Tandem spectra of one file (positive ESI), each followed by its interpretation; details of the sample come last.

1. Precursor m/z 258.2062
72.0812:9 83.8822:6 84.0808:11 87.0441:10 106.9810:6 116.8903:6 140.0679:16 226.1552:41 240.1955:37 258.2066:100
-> Composition C14H28NO3+; not identified further. A better scan would help confirm this. tR 158 s.

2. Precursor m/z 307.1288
53.0823:2 57.0463:2 69.9485:2 72.8803:2 140.0702:2[C7H10NO2+] 178.0860:7[C10H12NO2+] 202.0869:2[C12H12NO2+] 219.1121:2[C12H15N2O2+] 229.0960:3 244.0957:3 247.1086:11[C13H15N2O3+] 265.1181:18[C13H17N2O4+] 289.1174:13[C15H17N2O4+] 307.1282:100[C15H19N2O5+ (precursor)]
-> Likely formula C15H18N2O5 ([M+H]+, ion C15H19N2O5+). (p = 0.87). tR 162 s.

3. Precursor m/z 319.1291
80.0835:5 110.1286:5 136.0765:6[C8H10NO+] 171.0266:5 177.0972:5 191.1339:5 229.0972:57[C13H13N2O2+] 241.0957:6 243.1134:35[C14H15N2O2+] 255.1116:11 271.1078:67[C15H15N2O3+] 272.1124:7 272.7608:5 273.1232:100[C15H17N2O3+] 274.1266:6 275.1363:7 301.1180:45[C16H17N2O4+] 319.1276:32[C16H19N2O5+ (precursor)]
-> Likely formula C16H18N2O5 ([M+H]+, ion C16H19N2O5+). (p = 0.81). tR 164 s.

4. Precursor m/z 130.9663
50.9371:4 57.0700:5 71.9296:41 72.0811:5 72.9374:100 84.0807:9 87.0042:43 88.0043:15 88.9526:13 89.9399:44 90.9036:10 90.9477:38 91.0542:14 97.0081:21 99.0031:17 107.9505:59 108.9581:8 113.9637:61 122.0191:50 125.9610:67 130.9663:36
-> Probably not a sample metabolite as such: iron adduct ion, FeC2H5NO2+. (p = 0.97). tR 167 s.

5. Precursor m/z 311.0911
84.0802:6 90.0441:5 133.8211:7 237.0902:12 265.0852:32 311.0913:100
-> Neutral losses: CH2O2 to 265.0852, C2H2O3 to 237.0902. No confident formula. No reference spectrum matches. tR 168 s.

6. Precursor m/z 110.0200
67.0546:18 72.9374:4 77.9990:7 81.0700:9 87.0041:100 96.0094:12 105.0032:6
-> Probably not a sample metabolite as such: magnesium adduct ion, MgC2H4N3O+. A better scan would help confirm this. (p = 0.90). tR 171 s.

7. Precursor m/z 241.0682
79.9743:5 91.0540:12[C7H7+] 95.0858:6[C7H11+] 103.8534:6 104.1019:5 110.1361:5 142.0750:6 159.0656:35[C7H11O4+] 181.0471:100[C7H10NaO4+] 191.1654:7 219.8920:7 229.2597:7 241.0674:61[C9H14NaO6+ (precursor)]
-> [M+Na]+ of C9H14O6, probably triacetin, CC(=O)OCC(COC(C)=O)OC(C)=O. Likely class: Glycerolipids. (p = 0.86). tR 173 s.
Chance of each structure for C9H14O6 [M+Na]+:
86% triacetin, CC(=O)OCC(COC(C)=O)OC(C)=O
14% none of these

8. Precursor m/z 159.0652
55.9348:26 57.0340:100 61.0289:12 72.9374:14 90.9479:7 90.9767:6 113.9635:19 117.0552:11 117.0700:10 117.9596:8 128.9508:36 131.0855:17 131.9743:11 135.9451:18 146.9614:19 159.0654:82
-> Tentative composition C7H11O4+. Possibly formed in the source. tR 173 s.

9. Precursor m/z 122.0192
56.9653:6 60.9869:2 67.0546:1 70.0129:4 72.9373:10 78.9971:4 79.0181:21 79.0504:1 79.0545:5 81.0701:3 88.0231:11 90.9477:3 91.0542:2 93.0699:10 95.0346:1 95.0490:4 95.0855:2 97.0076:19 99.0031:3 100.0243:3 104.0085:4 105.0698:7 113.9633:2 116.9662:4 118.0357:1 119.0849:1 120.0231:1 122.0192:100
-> Neutral losses: H2O to 104.0085. No confident formula. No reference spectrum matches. tR 174 s.

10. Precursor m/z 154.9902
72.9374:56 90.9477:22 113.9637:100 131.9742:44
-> Reads as inorganic or metal-containing ion. (p = 0.80). tR 174 s.

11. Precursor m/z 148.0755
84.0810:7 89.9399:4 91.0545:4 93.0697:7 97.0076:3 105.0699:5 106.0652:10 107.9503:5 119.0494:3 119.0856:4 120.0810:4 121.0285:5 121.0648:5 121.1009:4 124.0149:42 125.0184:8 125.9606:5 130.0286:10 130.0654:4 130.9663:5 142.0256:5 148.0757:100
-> Composition C9H10NO+; not identified further. tR 176 s.

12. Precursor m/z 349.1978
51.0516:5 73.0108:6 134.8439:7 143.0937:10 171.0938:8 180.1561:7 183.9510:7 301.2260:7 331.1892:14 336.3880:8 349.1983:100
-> Tentative composition C18H30NaO5+. A better scan would help confirm this. tR 178 s.

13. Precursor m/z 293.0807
81.0693:5 196.1420:6 249.0905:9[C17H13O2+] 251.0712:15[C16H11O3+] 265.0856:22[C17H13O3+] 293.0809:100[C18H13O4+ (precursor)]
-> Likely formula C18H12O4 ([M+H]+, ion C18H13O4+). (p = 0.81). tR 180 s.
Chance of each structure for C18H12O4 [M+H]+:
14% CC1=c2cc3c(cc2OC1=O)=C(c1cccc(C)c1)C(=O)O3
86% none of these

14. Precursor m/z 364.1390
62.9811:4 97.8973:5 107.0489:8[C7H7O+] 111.8643:4 221.0947:5 225.0908:15[C15H13O2+] 249.0904:13[C17H13O2+] 267.1013:100[C17H15O3+] 267.1230:4[C14H19O5+] 268.1046:9 283.0963:9[C17H15O4+] 285.1119:22[C17H17O4+] 299.6893:5 354.9059:5
-> Composition C18H22NO7+; not identified further. A better scan would help confirm this. (p = 0.93). tR 180 s.

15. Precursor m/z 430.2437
81.0700:9[C6H9+] 84.0809:8[C5H10N+ tetrahydropyridinium (piperidine type)] 99.0441:4[C5H7O2+] 102.0913:7[C5H12NO+] 115.0389:11[C5H7O3+] 123.1170:24[C9H15+] 159.0651:25[C7H11O4+] 176.0923:5[C7H14NO4+] 216.1231:100[C10H18NO4+] 217.1268:6 242.1391:5[C12H20NO4+] 430.2427:20[C21H36NO8+ (precursor)]
-> [M+H]+ of C21H35NO8, probably COC(=O)CCC(=O)OCCN1C(C)(C)CC(OC(=O)CCC(=O)OC)CC1(C)C. Likely class: Carboxylic acids and derivatives. (p = 0.78). tR 185 s.
Chance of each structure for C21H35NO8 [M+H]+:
78% COC(=O)CCC(=O)OCCN1C(C)(C)CC(OC(=O)CCC(=O)OC)CC1(C)C
22% none of these

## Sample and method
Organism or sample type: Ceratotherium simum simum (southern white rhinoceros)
MS platform: Q Exactive
Study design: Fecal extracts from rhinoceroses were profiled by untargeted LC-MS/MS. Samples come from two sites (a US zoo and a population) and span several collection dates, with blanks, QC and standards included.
Material: feces
Sex: female
Setting: zoo
Latitude and longitude as deposited: 32.88 N, 117.23 W
Health: healthy
Extract: methanol-water (1:1)
Method: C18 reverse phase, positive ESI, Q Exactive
Title: SD Zoo - Rhino fecal samples 2019
Accession: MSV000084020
